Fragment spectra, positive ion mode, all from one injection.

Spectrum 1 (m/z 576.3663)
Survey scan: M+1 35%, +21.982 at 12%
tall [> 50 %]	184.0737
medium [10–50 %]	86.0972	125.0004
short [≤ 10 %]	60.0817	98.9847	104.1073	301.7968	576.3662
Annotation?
A weak lead: PC 21:1;O, C29H56NO9P, [M+H-H2O]+. tR 115 s. Energy setting: 40.
Assigned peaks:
  60.0817: C3H10N+
  86.0972: C5H12N+
  125.0004: C2H6O4P+
  184.0737: C5H15NO4P+
  576.3662: C29H55NO8P+ precursor

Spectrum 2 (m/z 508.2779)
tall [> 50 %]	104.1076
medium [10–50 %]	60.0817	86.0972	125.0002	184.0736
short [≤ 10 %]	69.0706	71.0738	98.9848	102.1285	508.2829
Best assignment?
Fragments with one fitting formula: 104.1076 C5H14NO+, 86.0972 C5H12N+, 60.0817 C3H10N+. Tentative formulas, best first: C27H39N3NaO5+, score 0.41. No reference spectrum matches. The spectrum may be mixed. tR 115 s. Energy setting: 40.

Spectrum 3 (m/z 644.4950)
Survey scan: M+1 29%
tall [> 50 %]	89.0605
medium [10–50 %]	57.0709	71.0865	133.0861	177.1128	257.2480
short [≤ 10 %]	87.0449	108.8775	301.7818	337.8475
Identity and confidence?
Tentatively CCCCCCCCCCCCOCCOCCOCCOCCOCCOCCOCCOCCOCCOCCO or a related isomer (C32H66O11, [M+NH4]+). Class: Organooxygen compounds. tR 116 s. Energy setting: 40.
Assigned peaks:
  57.0709: C4H9+
  71.0865: C5H11+
  87.0449: C4H7O2+
  89.0605: C4H9O2+
  133.0861: C6H13O3+
  177.1128: C8H17O4+
Candidates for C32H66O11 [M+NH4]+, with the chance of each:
  CCCCCCCCCCCCOCCOCCOCCOCCOCCOCCOCCOCCOCCOCCO 51%
  not listed 49%

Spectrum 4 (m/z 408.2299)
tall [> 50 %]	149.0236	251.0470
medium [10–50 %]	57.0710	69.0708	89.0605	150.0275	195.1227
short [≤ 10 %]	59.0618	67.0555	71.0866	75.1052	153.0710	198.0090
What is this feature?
Fragments with one fitting formula: 89.0605 C4H9O2+, 69.0708 C5H9+. No formula scored well. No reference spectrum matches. The spectrum may be mixed. tR 116 s. Energy setting: 40.

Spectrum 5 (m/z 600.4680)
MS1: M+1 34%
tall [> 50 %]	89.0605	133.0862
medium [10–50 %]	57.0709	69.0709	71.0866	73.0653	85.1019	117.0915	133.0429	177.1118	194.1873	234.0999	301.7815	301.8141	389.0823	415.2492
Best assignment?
[M+NH4]+ of C30H62O10; probably Polidocanol, CCCCCCCCCCCCOCCOCCOCCOCCOCCOCCOCCOCCOCCO or a near isomer. tR 116 s. Energy setting: 40.
Assigned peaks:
  57.0709: C4H9+
  69.0709: C5H9+
  71.0866: C5H11+
  73.0653: C4H9O+
  85.1019: C6H13+
  89.0605: C4H9O2+
  117.0915: C6H13O2+
  133.0862: C6H13O3+
Candidates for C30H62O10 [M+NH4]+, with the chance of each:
  Polidocanol, CCCCCCCCCCCCOCCOCCOCCOCCOCCOCCOCCOCCOCCO 80%
  not listed 20%

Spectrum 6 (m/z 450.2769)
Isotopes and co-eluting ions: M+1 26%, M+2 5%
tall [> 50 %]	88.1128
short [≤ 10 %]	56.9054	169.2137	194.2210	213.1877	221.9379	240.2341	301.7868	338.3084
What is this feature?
Fragments with one fitting formula: 88.1128 C5H14N+. Tentative formulas, best first: C25H41NO4P+, score 0.37. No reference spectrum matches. tR 116 s. Energy setting: 40.

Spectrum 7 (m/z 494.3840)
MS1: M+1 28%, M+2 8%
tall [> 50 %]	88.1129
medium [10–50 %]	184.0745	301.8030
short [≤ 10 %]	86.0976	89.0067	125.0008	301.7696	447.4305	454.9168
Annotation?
Tentative formulas, best first: C29H52NO5+, score 0.59. If C29H52NO5+: peaks explained: 88.1129 C5H14N+, 86.0976 C5H12N+. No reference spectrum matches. tR 116 s. Energy setting: 40.

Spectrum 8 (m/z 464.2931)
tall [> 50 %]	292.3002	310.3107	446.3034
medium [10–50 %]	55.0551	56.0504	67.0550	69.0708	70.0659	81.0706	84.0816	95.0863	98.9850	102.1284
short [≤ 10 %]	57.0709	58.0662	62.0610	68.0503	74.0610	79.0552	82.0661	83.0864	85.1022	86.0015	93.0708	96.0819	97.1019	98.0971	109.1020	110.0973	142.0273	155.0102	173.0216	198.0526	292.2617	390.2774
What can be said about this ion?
Fragments with one fitting formula: 109.1020 C8H13+, 102.1284 C6H16N+, 95.0863 C7H11+, 93.0708 C7H9+, 84.0816 C5H10N+, 83.0864 C6H11+, 82.0661 C5H8N+, 81.0706 C6H9+, 70.0659 C4H8N+, 69.0708 C5H9+, 67.0550 C5H7+. No formula scored well. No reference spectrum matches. The spectrum may be mixed. tR 117 s. Energy setting: 40.

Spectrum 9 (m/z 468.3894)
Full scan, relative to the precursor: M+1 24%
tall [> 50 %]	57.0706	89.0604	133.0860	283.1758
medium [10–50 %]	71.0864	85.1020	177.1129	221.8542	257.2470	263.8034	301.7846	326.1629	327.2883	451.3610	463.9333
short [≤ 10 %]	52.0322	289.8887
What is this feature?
Ion C24H54NO7+, likely [M+NH4]+ of C24H50O7; structure open. This scan alone may not settle the call. tR 117 s. Energy setting: 40.
Assigned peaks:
  57.0706: C4H9+
  71.0864: C5H11+
  85.1020: C6H13+
Candidates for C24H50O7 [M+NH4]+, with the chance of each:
  Hexaethylene glycol monododecyl ether, CCCCCCCCCCCCOCCOCCOCCOCCOCCOCCO 10%
  CCCCCCCCCCC(C)OCCOCCOCCOCCOCCOCCO (in silico) 7%
  CC(C)CC(C)CC(CC(C)C)OCCOCCOCCOCCOCCOCCO 3%
  not listed 80%

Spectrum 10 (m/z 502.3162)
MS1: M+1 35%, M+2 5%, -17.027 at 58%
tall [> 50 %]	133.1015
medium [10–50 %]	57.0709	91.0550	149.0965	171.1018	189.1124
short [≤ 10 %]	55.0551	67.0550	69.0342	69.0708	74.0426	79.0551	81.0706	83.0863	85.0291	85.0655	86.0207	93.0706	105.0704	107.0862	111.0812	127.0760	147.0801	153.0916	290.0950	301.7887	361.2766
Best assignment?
[M+NH4]+ of C29H40O6, probably CCCc1ccc(C2OC(C(O)CO)C3OC(c4ccc(CCC)cc4)OC(CCC)C3O2)cc1. tR 118 s. Energy setting: 40.
Assigned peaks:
  55.0551: C4H7+
  57.0709: C4H9+
  67.0550: C5H7+
  69.0342: C4H5O+
  69.0708: C5H9+
  79.0551: C6H7+
  81.0706: C6H9+
  85.0291: C4H5O2+
  85.0655: C5H9O+
  91.0550: C7H7+ benzyl/tropylium
  93.0706: C7H9+
  105.0704: C8H9+
  111.0812: C7H11O+
  127.0760: C7H11O2+
  133.1015: C10H13+
  149.0965: C10H13O+
  153.0916: C9H13O2+
  171.1018: C9H15O3+
  189.1124: C9H17O4+
  361.2766: C23H37O3+
Candidates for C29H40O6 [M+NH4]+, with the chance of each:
  CCCc1ccc(C2OC(C(O)CO)C3OC(c4ccc(CCC)cc4)OC(CCC)C3O2)cc1 79%
  not listed 21%

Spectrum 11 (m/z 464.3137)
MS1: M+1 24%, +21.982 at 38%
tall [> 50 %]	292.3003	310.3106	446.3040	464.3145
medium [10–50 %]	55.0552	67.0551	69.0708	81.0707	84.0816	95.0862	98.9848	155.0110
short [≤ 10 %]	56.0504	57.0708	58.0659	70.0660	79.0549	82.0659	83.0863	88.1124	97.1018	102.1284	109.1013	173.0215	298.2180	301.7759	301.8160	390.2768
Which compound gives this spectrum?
Ion C23H47NO6P+, likely [M+H]+ of C23H46NO6P; structure open. tR 119 s. Energy setting: 40.

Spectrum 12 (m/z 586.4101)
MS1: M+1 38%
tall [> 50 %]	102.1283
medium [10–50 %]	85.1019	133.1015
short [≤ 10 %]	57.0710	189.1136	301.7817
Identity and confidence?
Fragments with one fitting formula: 102.1283 C6H16N+, 85.1019 C6H13+. No formula scored well. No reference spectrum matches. tR 119 s. Energy setting: 40.

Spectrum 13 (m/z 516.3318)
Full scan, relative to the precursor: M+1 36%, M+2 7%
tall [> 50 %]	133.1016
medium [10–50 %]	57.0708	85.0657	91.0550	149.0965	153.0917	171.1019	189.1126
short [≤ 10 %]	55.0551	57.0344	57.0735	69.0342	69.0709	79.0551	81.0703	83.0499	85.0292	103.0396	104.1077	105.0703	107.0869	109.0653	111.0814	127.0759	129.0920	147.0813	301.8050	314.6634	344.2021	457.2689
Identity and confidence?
Ion C30H46NO6+, likely [M+NH4]+ of C30H42O6; structure open. tR 119 s. Energy setting: 40.
Assigned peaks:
  57.0344: C3H5O+
  57.0708: C4H9+
  69.0342: C4H5O+
  69.0709: C5H9+
  79.0551: C6H7+
  81.0703: C6H9+
  83.0499: C5H7O+
  85.0292: C4H5O2+
  85.0657: C5H9O+
  91.0550: C7H7+
  105.0703: C8H9+
  109.0653: C7H9O+
  111.0814: C7H11O+
  127.0759: C7H11O2+
  133.1016: C10H13+
  147.0813: C10H11O+
  149.0965: C10H13O+
  153.0917: C9H13O2+
  171.1019: C9H15O3+
  189.1126: C9H17O4+

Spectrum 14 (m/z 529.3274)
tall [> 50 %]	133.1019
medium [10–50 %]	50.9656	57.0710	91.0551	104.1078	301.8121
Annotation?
Tentative composition C26H51NaO7P+. This ion alone may not settle the call. tR 119 s. Energy setting: 40.
Assigned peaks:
  57.0710: C4H9+
  91.0551: C7H7+
  133.1019: C10H13+

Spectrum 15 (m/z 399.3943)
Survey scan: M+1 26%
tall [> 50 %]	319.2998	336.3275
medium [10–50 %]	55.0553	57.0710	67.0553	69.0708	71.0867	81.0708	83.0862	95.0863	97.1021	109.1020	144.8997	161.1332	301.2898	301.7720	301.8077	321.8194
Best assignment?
Tentative composition C24H51N2O2+. This scan alone may not settle the call. tR 120 s. Energy setting: 40.
Assigned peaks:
  55.0553: C4H7+
  57.0710: C4H9+
  67.0553: C5H7+
  69.0708: C5H9+
  71.0867: C5H11+
  81.0708: C6H9+
  83.0862: C6H11+
  95.0863: C7H11+
  97.1021: C7H13+
  109.1020: C8H13+
  161.1332: C12H17+
  336.3275: C22H42NO+ (C2H9NO lost)

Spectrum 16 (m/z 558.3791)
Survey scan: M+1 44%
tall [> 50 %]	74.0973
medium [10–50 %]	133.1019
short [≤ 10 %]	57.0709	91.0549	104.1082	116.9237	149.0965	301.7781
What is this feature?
Tentative formulas, best first: C33H52NO6+, score 0.86. If C33H52NO6+: assigned ions: 133.1019 C10H13+, 57.0709 C4H9+. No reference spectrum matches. tR 120 s. Energy setting: 40.

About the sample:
Organism or sample type: Homo sapiens; Rickettsia parkeri
Acquired on: Thermo Q Exactive HF hybrid Orbitrap
Strain: A549
Material: A549 cells
Time: 4 days
Treatment: Rickettsia parkeri infection
Study: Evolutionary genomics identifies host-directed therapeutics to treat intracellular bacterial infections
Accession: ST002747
